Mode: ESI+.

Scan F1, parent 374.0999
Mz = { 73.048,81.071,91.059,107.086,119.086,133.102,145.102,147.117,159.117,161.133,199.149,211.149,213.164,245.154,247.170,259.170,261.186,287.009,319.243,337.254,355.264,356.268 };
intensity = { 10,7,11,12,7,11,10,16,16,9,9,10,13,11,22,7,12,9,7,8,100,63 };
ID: Small ions: 161.133 C12H17+, 159.117 C12H15+, 147.117 C11H15+, 145.102 C11H13+, 133.102 C10H13+, 119.086 C9H11+, 107.086 C8H11+, 81.071 C6H9+. No confident formula. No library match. Retention 19.4 min.

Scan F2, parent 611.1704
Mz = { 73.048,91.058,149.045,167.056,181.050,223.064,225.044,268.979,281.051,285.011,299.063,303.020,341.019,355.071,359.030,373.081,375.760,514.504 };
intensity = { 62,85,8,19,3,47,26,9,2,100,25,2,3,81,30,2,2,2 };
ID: Reads as siloxane background ion. Retention 19.5 min.

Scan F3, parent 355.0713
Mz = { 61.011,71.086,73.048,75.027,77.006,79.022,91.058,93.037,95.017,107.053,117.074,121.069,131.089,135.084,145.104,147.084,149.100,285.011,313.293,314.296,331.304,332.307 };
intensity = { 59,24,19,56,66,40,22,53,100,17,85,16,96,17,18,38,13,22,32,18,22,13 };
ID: Small ions: 71.086 C5H11+. No confident formula. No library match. Retention 19.4 min.

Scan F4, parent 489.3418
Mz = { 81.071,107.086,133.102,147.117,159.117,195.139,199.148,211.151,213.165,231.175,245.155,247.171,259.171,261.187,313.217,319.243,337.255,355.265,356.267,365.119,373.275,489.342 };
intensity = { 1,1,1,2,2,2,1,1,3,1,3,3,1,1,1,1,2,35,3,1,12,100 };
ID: Ion formula C24H50NaO8+; adduct and structure open. This ion alone may not settle the call. Retention 19.0 min.

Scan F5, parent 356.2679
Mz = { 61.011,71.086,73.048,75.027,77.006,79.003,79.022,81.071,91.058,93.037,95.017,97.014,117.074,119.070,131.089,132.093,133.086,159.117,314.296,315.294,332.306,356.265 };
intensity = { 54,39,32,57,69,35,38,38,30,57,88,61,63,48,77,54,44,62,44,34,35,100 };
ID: Small ions: 159.117 C12H15+, 119.070 C5H11O3+, 81.071 C6H9+, 71.086 C5H11+. No confident formula. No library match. Retention 19.0 min.

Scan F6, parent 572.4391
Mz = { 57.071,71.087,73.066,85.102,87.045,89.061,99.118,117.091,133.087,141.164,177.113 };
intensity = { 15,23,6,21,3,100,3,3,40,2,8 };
assignment = ["C4H9+","C5H11+","C4H9O+","C6H13+","","C4H9O2+","","","C6H13O3+","","C8H17O4+"]
ID: Tentatively CCCCCCCCCCOCCOCCOCCOCCOCCOCCOCCOCCOCCO or a related isomer (C28H58O10, [M+NH4]+). Class: Organooxygen compounds. Retention 18.9 min.
Structure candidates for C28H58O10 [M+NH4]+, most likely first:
0.33 CCCCCCCCCCOCCOCCOCCOCCOCCOCCOCCOCCOCCO
0.04 CC(C)CCCCCCCOCCOCCOCCOCCOCCOCCOCCOCCOCCO
0.63 none of these

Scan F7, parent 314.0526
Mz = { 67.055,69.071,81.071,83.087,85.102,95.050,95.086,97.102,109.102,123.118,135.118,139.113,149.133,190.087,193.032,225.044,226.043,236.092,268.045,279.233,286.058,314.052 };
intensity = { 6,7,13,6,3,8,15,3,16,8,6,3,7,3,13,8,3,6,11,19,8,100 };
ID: Losses from the precursor: CO to 286.058. Small ions: 109.102 C8H13+, 97.102 C7H13+, 95.086 C7H11+, 95.050 C6H7O+, 85.102 C6H13+, 83.087 C6H11+, 81.071 C6H9+, 67.055 C5H7+. No confident formula. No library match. Retention 18.9 min.

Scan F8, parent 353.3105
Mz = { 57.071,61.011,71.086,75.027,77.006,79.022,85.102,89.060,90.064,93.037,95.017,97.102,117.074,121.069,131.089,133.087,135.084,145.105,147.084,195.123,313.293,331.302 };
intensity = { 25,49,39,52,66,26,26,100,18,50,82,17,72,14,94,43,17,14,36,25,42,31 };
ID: Ion formula probably C18H42NO5+. The selected precursor is its M+1 isotope peak. Retention 19.3 min.

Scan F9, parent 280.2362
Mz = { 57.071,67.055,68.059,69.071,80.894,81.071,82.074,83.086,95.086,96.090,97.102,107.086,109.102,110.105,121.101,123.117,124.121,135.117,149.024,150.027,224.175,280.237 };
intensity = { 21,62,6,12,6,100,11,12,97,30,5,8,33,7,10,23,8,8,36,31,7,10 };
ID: Ion formula C18H31O2+; adduct and structure open. Class: Fatty Acyls. The selected precursor is its M+1 isotope peak. Retention 19.2 min.

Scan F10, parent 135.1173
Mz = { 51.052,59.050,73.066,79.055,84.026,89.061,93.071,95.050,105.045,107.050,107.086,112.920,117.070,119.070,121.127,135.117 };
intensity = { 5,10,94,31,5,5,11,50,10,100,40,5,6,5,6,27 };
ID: Ion formula C10H15+; adduct and structure open. Much of the strong signal is not assigned to this ion. Retention 19.7 min.

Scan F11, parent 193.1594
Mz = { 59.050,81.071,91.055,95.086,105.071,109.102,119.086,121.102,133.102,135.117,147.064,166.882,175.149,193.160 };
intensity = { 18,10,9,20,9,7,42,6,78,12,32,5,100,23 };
assignment = ["C3H7O+","C6H9+","C7H7+","C7H11+ (C6H10O lost)","C8H9+ (C5H12O lost)","C8H13+ (C5H8O lost)","C9H11+ (C4H10O lost)","C9H13+ (C4H8O lost)","C10H13+ (C3H8O lost)","C10H15+ (C3H6O lost)","","","C13H19+ (H2O lost)","precursor"]
ID: C13H21O+; most likely C13H20O as [M+H]+. No structure assigned. Retention 19.7 min.

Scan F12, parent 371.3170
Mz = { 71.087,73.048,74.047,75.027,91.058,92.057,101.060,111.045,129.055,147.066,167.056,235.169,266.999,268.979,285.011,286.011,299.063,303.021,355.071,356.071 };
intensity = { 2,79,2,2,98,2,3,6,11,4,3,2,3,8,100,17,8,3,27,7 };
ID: Ion formula C22H43O4+; adduct and structure open. Much of the strong signal is not assigned to this ion. Retention 18.8 min.

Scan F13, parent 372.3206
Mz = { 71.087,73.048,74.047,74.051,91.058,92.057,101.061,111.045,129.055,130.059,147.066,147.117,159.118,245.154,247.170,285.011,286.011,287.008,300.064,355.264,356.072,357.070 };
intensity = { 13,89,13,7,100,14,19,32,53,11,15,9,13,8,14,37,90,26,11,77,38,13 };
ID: Ion formula probably C22H43O4+. The selected precursor is its M+1 isotope peak. Retention 19.6 min.

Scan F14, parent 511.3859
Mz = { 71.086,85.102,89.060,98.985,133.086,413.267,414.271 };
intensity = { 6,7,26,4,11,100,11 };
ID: Ion formula C26H55O9+; adduct and structure open. This ion alone may not settle the call. Much of the strong signal is not assigned to this ion. Retention 19.0 min.

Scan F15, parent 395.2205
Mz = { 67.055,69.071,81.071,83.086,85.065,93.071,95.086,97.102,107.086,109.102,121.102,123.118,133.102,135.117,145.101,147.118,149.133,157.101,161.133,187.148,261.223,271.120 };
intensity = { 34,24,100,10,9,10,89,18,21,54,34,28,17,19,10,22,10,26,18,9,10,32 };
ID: Small ions: 161.133 C12H17+, 157.101 C12H13+, 149.133 C11H17+, 147.118 C11H15+, 145.101 C11H13+, 135.117 C10H15+, 133.102 C10H13+, 123.118 C9H15+, 121.102 C9H13+, 109.102 C8H13+, 107.086 C8H11+, 97.102 C7H13+, 95.086 C7H11+, 93.071 C7H9+, 85.065 C5H9O+, 83.086 C6H11+, 81.071 C6H9+, 69.071 C5H9+, 67.055 C5H7+. Formula candidates: C23H32NaO4+ (score 0.08, explains 94%). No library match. Retention 19.4 min.

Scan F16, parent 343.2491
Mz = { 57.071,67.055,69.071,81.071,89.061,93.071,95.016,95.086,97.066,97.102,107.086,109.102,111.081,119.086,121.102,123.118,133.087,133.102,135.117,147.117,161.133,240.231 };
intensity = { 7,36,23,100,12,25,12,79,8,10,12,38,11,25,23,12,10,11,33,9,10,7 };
assignment = ["C4H9+","C5H7+","C5H9+","C6H9+","","C7H9+","","C7H11+","C6H9O+","C7H13+","C8H11+","C8H13+","C7H11O+","C9H11+","C9H13+","C9H15+","","C10H13+","C10H15+","C11H15+","C12H17+",""]
ID: C19H35O5+; most likely C19H34O5 as [M+H]+. No structure assigned. Retention 18.8 min.

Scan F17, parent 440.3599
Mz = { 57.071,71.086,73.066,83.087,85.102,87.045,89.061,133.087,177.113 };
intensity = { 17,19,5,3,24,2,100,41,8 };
assignment = ["C4H9+","C5H11+","C4H9O+","","C6H13+","","C4H9O2+","C6H13O3+","C8H17O4+"]
ID: Tentatively CCCCCCCCCCOCCOCCOCCOCCOCCOCCO or a related isomer (C22H46O7, [M+NH4]+). Class: Organooxygen compounds. Retention 19.1 min.
Structure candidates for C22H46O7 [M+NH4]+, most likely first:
0.64 CCCCCCCCCCOCCOCCOCCOCCOCCOCCO
0.06 CC(C)CCCCCCCOCCOCCOCCOCCOCCOCCO
0.30 none of these

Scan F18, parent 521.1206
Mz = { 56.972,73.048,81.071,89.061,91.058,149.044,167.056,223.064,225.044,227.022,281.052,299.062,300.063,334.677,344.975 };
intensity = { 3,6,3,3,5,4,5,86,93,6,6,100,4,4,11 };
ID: Reads as siloxane background ion. Retention 19.1 min.

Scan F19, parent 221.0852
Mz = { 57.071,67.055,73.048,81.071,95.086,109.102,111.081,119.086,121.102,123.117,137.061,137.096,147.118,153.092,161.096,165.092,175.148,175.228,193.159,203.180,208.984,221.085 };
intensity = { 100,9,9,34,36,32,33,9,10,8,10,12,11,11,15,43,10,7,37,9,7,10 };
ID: Small ions: 123.117 C9H15+, 119.086 C9H11+, 111.081 C7H11O+, 109.102 C8H13+, 95.086 C7H11+, 81.071 C6H9+, 67.055 C5H7+. No confident formula. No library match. Retention 19.2 min.

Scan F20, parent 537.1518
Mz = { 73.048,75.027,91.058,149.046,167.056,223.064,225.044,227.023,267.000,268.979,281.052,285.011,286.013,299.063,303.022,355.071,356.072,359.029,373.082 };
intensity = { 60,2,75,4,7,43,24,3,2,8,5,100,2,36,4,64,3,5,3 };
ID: Reads as siloxane background ion. Retention 18.8 min.

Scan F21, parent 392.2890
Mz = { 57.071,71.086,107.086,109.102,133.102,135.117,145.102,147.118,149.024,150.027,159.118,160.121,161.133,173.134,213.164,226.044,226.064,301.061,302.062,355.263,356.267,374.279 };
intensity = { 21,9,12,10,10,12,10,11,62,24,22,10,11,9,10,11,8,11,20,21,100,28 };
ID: Ion formula C24H39O4+; adduct and structure open. The selected precursor is its M+1 isotope peak. Retention 19.6 min.

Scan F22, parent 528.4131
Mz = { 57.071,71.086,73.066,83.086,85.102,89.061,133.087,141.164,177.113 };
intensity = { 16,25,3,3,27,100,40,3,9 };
assignment = ["C4H9+","C5H11+","","","C6H13+","C4H9O2+","C6H13O3+","","C8H17O4+"]
ID: [M+NH4]+ of C26H54O9; probably CCCCCCCCCCOCCOCCOCCOCCOCCOCCOCCOCCO or a near isomer. Class: Organooxygen compounds. Retention 19.0 min.
Structure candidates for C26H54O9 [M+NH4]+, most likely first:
0.71 CCCCCCCCCCOCCOCCOCCOCCOCCOCCOCCOCCO
0.29 none of these

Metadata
Source: Mus musculus
Acquired on: Q-Exactive
Study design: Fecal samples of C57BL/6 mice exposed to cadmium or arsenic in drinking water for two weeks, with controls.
Material: feces
Method: nanoLC Q-Exactive positive DDA
Time: 2 weeks exposure
Medium: drinking water
Strain: C57BL/6
Dataset: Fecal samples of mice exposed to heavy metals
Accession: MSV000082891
